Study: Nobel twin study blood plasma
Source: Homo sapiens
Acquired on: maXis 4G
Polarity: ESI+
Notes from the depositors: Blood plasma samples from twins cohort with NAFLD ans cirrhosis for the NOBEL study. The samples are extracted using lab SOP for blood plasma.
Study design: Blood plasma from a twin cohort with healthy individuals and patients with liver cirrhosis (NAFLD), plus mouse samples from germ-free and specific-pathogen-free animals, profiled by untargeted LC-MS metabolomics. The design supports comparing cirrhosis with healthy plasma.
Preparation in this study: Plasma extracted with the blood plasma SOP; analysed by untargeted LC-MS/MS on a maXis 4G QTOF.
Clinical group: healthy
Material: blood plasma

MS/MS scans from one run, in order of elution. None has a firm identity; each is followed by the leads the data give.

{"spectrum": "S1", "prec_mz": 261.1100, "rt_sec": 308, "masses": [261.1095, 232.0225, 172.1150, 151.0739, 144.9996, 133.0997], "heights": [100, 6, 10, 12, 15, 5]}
Tentative composition C13H18NaO4+. This scan alone may not settle the call.

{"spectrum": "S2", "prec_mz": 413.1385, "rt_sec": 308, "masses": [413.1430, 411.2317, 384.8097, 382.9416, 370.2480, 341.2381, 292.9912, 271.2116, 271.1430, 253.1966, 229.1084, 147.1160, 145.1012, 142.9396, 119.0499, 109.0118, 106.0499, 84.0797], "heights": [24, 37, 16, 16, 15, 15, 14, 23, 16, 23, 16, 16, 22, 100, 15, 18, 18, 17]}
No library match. Formula: undetermined. By mass alone: 145.1012 C11H13+, 106.0499 C3H8NO3+.

{"spectrum": "S3", "prec_mz": 288.1055, "rt_sec": 309, "masses": [288.1060, 202.0765, 201.0747, 199.0620, 185.0408, 184.1119, 184.0331, 183.1028, 168.0915, 167.0857, 166.0776, 165.0698, 154.0714, 153.0680, 152.0622, 128.0633, 115.0556, 88.0390], "heights": [18, 13, 33, 25, 16, 18, 25, 13, 39, 60, 82, 100, 17, 22, 34, 13, 11, 41], "label": ["precursor", "", "", "C12H9NO2+•", "", "C13H14N+", "", "", "", "C13H11+", "C13H10+•", "C13H9+", "", "", "C12H8+•", "", "", "C3H6NO2+"]}
Tentative composition C16H18NO2S+.

{"spectrum": "S4", "prec_mz": 288.1059, "rt_sec": 310, "masses": [288.1082, 201.0729, 199.0581, 185.0380, 184.1125, 184.0351, 173.0447, 169.0938, 168.0864, 167.0856, 166.0774, 165.0703, 155.0852, 153.0698, 152.0625, 132.0102, 88.0396, 85.0132], "heights": [25, 61, 46, 12, 30, 51, 15, 17, 16, 73, 92, 100, 16, 24, 38, 11, 55, 11], "label": ["precursor", "C13H13S+ (loss of C3H5NO2)", "C13H11S+ (loss of C3H7NO2)", "", "C13H14N+", "C12H8S+•", "", "", "", "C13H11+", "C13H10+•", "C13H9+", "C12H11+", "C12H9+", "C12H8+•", "", "C3H6NO2+", ""]}
Tentative composition C16H18NO2S+.

{"spectrum": "S5", "prec_mz": 601.2656, "rt_sec": 310, "masses": [601.2731, 599.2599, 598.2788, 532.7081, 425.9095, 355.2674, 344.8831, 300.1491, 299.1383, 285.1191, 271.1477, 270.1241, 256.1006, 255.1120, 250.0696, 240.1275, 186.0696, 80.9480], "heights": [21, 8, 10, 11, 13, 8, 8, 13, 100, 20, 13, 9, 9, 8, 9, 10, 9, 14], "label": ["", "", "", "", "", "", "", "C20H18N3+", "C17H19N2O3+", "C11H17N4O5+", "C21H19+", "C15H16N3O2+", "", "C15H15N2O2+", "", "", "", ""]}
Tentative composition C33H37N4O7+. Likely class: Tetrapyrroles and derivatives.

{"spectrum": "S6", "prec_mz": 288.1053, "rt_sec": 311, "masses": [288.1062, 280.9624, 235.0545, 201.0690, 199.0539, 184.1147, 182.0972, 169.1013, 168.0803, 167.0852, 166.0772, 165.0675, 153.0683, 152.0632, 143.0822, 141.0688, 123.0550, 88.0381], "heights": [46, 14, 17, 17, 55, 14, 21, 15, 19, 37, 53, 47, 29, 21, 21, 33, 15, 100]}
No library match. Formula: undetermined. By mass alone: 169.1013 C13H13+.

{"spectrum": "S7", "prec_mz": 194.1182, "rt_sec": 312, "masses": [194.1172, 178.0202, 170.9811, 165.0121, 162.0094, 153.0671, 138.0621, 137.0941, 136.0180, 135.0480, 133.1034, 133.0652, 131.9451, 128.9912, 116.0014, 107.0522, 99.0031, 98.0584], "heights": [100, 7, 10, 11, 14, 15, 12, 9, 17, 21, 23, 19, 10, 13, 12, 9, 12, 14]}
Tentative composition C11H16NO2+. This scan alone may not settle the call. Much of the strong signal is not assigned to this ion.

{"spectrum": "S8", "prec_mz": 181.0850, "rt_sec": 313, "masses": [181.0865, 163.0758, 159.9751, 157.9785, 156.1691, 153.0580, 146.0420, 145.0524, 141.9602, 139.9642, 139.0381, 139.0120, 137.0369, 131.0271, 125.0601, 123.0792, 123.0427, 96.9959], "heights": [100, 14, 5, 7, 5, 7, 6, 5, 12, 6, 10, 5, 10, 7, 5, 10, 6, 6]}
Ion formula C10H13O3+; adduct and structure open. This scan alone may not settle the call.
